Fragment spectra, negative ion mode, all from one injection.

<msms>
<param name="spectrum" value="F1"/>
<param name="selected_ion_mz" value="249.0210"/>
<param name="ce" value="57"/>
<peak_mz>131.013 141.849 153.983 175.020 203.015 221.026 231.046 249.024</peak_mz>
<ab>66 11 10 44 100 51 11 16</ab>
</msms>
Likely calcium adduct ion: CaC8H14O4Cl-. Confidence 0.71. RT = 2.8 min

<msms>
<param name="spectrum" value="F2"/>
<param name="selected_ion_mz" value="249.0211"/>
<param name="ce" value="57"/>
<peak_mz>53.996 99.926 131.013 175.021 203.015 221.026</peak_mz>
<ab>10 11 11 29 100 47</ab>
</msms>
Likely calcium adduct ion: CaC8H14O4Cl-. Confidence 0.71. RT = 2.9 min

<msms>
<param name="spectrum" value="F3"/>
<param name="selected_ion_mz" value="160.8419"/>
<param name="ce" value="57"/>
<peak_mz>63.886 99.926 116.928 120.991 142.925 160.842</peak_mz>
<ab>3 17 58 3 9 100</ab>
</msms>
Likely inorganic or metal-containing ion. This scan alone may not settle the call. Confidence 0.78. RT = 2.9 min

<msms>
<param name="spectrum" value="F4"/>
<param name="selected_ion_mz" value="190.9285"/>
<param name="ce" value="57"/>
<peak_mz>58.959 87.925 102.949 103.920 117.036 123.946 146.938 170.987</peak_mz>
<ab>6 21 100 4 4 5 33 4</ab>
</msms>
Likely inorganic or metal-containing ion. Confidence 0.80. RT = 2.8 min

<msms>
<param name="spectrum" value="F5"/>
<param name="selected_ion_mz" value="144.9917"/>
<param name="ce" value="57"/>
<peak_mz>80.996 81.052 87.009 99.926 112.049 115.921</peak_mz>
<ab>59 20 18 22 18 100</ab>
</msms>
Best ion formula, uncertain: C3HF4O2-. This scan alone may not settle the call. Some main peaks are unassigned, so the spectrum may be mixed. The spectrum may be mixed. RT = 2.8 min

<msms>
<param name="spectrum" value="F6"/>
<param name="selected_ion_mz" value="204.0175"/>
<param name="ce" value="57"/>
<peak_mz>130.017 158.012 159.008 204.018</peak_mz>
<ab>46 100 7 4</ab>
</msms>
Likely metal adduct ion. Confidence 0.64. RT = 2.9 min

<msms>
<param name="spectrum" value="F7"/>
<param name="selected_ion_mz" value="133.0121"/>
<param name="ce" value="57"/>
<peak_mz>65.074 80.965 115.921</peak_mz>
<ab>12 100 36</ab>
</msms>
Likely inorganic or metal-containing ion. This scan alone may not settle the call. Confidence 0.78. RT = 2.8 min

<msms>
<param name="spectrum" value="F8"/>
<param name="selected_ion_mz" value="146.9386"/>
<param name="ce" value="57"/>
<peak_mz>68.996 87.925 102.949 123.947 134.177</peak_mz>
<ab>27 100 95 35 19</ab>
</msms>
Likely iron adduct ion: FeC2H3O4-. Confidence 0.96. RT = 2.7 min

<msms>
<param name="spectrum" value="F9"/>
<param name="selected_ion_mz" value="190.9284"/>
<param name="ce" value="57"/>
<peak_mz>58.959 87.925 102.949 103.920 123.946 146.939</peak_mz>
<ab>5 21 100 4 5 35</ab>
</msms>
Likely inorganic or metal-containing ion. Confidence 0.80. RT = 2.8 min

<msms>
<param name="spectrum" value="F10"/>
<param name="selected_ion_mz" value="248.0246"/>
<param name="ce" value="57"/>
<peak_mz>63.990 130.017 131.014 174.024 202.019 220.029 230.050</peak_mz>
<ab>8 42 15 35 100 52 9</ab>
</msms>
Losses from the precursor: CO to 220.029, CH2O2 to 202.019, C2H2O3 to 174.024. No confident formula. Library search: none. RT = 2.8 min

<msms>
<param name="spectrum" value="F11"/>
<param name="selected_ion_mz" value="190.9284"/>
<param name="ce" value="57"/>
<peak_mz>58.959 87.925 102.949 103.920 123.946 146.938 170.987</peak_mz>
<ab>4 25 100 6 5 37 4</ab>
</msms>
Likely inorganic or metal-containing ion. Confidence 0.80. RT = 2.9 min

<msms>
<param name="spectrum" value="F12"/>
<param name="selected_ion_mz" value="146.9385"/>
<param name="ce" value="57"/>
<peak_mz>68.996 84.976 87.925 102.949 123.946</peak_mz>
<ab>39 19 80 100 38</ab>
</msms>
Likely iron adduct ion: FeC2H3O4-. Confidence 0.96. RT = 2.8 min

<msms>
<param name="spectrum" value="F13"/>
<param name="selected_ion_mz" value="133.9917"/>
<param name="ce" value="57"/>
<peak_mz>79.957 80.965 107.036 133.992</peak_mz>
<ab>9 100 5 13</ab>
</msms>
[M-H]- of C3H5NO3S, probably 2-cyanoethanesulfonic acid, N#CCCS(=O)(=O)O. Likely class: Organic sulfonic acids and derivatives. Confidence 0.78. RT = 2.9 min.
Ranked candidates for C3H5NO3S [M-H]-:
2-cyanoethanesulfonic acid, N#CCCS(=O)(=O)O, p=0.78
something else, p=0.22
Peak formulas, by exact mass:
80.965 HO3S-
133.992 C3H4NO3S- precursor

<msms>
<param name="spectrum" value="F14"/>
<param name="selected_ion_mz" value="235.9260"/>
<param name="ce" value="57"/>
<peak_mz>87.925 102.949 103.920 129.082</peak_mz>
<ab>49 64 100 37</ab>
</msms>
Likely inorganic or metal-containing ion. Confidence 0.65. RT = 2.8 min

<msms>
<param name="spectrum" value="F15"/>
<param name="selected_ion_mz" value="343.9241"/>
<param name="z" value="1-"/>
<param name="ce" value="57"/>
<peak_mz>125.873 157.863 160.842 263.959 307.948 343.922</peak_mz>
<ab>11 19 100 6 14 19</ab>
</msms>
Likely inorganic or metal-containing ion. Confidence 0.80. RT = 2.8 min

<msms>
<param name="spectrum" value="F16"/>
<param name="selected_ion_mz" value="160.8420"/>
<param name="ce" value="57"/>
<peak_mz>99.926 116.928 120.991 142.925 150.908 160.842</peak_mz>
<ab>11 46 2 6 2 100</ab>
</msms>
Likely inorganic or metal-containing ion. This scan alone may not settle the call. Confidence 0.78. RT = 2.7 min

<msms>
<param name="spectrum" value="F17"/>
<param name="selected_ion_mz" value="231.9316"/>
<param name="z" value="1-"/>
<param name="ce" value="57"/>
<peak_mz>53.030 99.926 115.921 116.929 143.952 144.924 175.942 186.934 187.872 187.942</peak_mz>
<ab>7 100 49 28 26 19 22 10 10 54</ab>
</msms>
Likely inorganic or metal-containing ion. Confidence 0.80. RT = 2.8 min

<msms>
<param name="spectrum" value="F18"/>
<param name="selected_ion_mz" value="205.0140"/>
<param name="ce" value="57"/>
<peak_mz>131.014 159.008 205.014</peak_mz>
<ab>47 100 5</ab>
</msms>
Losses from the precursor: CH2O2 to 159.008, C2H2O3 to 131.014. No confident formula. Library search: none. RT = 2.9 min

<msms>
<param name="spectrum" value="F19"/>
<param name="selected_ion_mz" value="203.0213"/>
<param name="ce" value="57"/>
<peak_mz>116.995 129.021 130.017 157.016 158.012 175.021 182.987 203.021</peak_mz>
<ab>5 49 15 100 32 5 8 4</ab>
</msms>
Losses from the precursor: CH2O2 to 157.016, C2H2O3 to 129.021. No confident formula. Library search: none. RT = 2.9 min

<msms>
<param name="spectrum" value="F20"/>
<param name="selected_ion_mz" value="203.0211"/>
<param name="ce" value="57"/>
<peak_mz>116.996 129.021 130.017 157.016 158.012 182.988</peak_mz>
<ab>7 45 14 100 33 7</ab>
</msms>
Losses from the precursor: CH2O2 to 157.016, C2H2O3 to 129.021. No confident formula. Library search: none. RT = 2.9 min

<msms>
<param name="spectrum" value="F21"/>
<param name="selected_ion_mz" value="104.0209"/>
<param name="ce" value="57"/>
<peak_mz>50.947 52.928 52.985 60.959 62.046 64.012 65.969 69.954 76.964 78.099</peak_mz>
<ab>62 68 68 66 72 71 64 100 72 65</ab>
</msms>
Likely inorganic or metal-containing ion. Confidence 0.65. RT = 2.7 min

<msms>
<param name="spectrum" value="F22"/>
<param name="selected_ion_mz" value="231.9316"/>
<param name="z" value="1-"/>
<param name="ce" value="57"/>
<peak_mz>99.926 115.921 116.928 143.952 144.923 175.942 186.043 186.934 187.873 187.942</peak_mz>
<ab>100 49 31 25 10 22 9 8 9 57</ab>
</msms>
Likely inorganic or metal-containing ion. Confidence 0.80. RT = 2.7 min

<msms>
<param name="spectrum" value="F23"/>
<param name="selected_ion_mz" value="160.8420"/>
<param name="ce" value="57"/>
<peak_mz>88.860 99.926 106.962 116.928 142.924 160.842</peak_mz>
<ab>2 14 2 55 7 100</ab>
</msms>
Likely inorganic or metal-containing ion. This scan alone may not settle the call. Confidence 0.78. RT = 2.8 min

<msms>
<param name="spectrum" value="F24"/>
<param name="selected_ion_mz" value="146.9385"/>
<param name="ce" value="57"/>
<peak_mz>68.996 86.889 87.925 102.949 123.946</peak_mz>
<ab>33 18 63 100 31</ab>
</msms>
Likely iron adduct ion: FeC2H3O4-. Confidence 0.96. RT = 2.9 min

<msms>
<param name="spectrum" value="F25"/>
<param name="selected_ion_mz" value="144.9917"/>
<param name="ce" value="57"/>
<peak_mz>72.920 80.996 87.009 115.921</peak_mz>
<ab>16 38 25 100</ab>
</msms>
Best ion formula, uncertain: C3HF4O2-. This scan alone may not settle the call. Some main peaks are unassigned, so the spectrum may be mixed. The spectrum may be mixed. RT = 2.9 min

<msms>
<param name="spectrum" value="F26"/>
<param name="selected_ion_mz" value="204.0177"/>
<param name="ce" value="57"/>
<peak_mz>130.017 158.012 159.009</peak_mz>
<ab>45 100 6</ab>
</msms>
Likely metal adduct ion. Confidence 0.64. RT = 2.7 min

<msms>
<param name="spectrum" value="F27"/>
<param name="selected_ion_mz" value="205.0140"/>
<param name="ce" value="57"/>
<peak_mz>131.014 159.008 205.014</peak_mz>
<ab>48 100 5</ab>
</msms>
Losses from the precursor: CH2O2 to 159.008, C2H2O3 to 131.014. No confident formula. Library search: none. RT = 2.8 min

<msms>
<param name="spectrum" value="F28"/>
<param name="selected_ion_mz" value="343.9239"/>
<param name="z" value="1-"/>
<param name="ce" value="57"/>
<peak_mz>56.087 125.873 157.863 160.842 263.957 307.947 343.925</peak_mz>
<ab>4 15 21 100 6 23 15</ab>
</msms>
Likely inorganic or metal-containing ion. Confidence 0.80. RT = 2.7 min

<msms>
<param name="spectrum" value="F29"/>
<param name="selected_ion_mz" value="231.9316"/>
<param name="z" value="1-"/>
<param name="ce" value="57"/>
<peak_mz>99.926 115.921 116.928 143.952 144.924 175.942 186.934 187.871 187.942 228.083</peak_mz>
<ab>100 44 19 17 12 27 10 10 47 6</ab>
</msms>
Likely inorganic or metal-containing ion. Confidence 0.80. RT = 2.9 min

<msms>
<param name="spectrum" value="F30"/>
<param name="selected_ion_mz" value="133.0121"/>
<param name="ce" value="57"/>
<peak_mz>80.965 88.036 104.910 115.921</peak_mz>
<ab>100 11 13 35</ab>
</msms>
Likely inorganic or metal-containing ion. This scan alone may not settle the call. Confidence 0.78. RT = 2.8 min

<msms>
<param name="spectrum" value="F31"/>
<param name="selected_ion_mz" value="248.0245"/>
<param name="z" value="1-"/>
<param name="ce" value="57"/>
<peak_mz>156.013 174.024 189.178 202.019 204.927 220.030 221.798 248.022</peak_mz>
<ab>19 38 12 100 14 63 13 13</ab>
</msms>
Losses from the precursor: CO to 220.030, CH2O2 to 202.019, C2H2O3 to 174.024. No confident formula. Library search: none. RT = 2.9 min

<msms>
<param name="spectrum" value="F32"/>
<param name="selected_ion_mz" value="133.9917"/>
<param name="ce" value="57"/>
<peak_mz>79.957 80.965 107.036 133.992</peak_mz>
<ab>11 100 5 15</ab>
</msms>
[M-H]- of C3H5NO3S, probably 2-cyanoethanesulfonic acid, N#CCCS(=O)(=O)O. Likely class: Organic sulfonic acids and derivatives. Confidence 0.78. RT = 2.8 min.
Ranked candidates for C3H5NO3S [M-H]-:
2-cyanoethanesulfonic acid, N#CCCS(=O)(=O)O, p=0.78
something else, p=0.22
Peak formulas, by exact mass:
80.965 HO3S-
133.992 C3H4NO3S- precursor

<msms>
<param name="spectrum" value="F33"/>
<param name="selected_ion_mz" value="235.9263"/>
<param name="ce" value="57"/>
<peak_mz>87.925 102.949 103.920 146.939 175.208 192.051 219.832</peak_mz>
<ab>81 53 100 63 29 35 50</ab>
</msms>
Likely inorganic or metal-containing ion. Confidence 0.80. RT = 2.7 min

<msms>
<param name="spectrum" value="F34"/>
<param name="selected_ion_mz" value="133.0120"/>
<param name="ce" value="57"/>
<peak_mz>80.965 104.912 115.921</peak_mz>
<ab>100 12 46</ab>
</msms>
Likely inorganic or metal-containing ion. This scan alone may not settle the call. Confidence 0.78. RT = 2.9 min

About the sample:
Mass spectrometer: Thermo Q Exactive HF hybrid Orbitrap
Sample metadata: run type: blank
Study: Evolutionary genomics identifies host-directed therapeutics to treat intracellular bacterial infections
